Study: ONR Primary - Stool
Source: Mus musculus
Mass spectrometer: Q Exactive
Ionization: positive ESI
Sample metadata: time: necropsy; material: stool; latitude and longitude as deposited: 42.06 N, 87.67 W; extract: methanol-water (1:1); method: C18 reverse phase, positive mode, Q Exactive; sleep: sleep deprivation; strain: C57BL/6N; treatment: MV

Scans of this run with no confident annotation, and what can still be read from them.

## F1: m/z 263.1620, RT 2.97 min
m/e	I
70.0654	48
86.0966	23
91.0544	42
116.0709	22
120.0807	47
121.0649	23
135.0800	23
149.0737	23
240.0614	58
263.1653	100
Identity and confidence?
Fragments with one fitting formula: 116.0709 C5H10NO2+, 86.0966 C5H12N+, 70.0654 C4H8N+.

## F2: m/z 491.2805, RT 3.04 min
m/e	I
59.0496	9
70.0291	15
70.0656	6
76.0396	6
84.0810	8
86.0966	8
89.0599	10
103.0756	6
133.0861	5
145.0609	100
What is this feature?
Fragments with one fitting formula: 145.0609 C5H9N2O3+, 133.0861 C6H13O3+, 103.0756 C5H11O2+, 89.0599 C4H9O2+, 86.0966 C5H12N+, 84.0810 C5H10N+, 76.0396 C2H6NO2+, 70.0656 C4H8N+, 70.0291 C3H4NO+, 59.0496 C3H7O+.

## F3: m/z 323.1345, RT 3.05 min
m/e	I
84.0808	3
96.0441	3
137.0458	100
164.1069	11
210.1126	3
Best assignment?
Tentative formulas, best first: C14H19N4O5+ (score 0.59, explains 92%). If right, neutral C14H18N4O5, [M+H]+. If C14H19N4O5+: peaks explained: 164.1069 C10H14NO+, 137.0458 C5H5N4O+.

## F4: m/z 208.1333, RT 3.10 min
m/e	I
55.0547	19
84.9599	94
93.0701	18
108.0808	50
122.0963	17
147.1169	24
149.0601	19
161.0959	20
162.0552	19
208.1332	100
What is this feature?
The ion is C12H18NO2+.
Peak formulas, by exact mass: 208.1332 = C12H18NO2+ precursor; 161.0959 = C11H13O+ (loss of CH5NO); 149.0601 = C9H9O2+ (loss of C3H9N); 147.1169 = C11H15+ (loss of CH3NO2); 122.0963 = C8H12N+ (loss of C4H6O2); 108.0808 = C7H10N+; 93.0701 = C7H9+; 55.0547 = C4H7+

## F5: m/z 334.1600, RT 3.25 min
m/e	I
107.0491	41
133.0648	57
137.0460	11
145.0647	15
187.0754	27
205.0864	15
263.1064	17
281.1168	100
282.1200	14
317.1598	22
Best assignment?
Reads as metal adduct ion.

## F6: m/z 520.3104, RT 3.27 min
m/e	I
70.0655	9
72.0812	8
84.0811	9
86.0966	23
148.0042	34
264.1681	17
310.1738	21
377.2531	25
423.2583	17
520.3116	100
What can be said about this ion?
Ion C24H43N5NaO6+, likely [M+Na]+ of C24H43N5O6; structure open. Another ion of the same compound would help confirm this.
Peak formulas, by exact mass: 520.3116 = C24H43N5NaO6+ precursor; 423.2583 = C19H36N4NaO5+ (loss of C5H7NO); 310.1738 = C13H25N3NaO4+; 264.1681 = C12H23N3NaO2+; 86.0966 = C5H12N+; 84.0811 = C5H10N+; 72.0812 = C4H10N+; 70.0655 = C4H8N+

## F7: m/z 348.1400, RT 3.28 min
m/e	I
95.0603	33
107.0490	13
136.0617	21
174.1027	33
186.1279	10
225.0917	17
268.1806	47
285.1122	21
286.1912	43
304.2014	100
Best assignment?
Fragments with one fitting formula: 136.0617 C5H6N5+, 107.0490 C7H7O+, 95.0603 C5H7N2+.

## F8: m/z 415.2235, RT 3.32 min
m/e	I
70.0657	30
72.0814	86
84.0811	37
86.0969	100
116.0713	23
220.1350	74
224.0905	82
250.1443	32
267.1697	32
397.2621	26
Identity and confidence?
Ion C23H31N2O5+, likely [M+H]+ of C23H30N2O5; structure open.
Peak formulas, by exact mass: 267.1697 = C14H23N2O3+; 250.1443 = C14H20NO3+; 116.0713 = C5H10NO2+; 86.0969 = C5H12N+; 84.0811 = C5H10N+; 72.0814 = C4H10N+; 70.0657 = C4H8N+
Candidates for C23H30N2O5 [M+H]+, with the chance of each: 0.14 COc1cc(CCC(=O)NCCCCNC(=O)CCc2ccc(O)cc2)ccc1O (in silico); 0.86 other
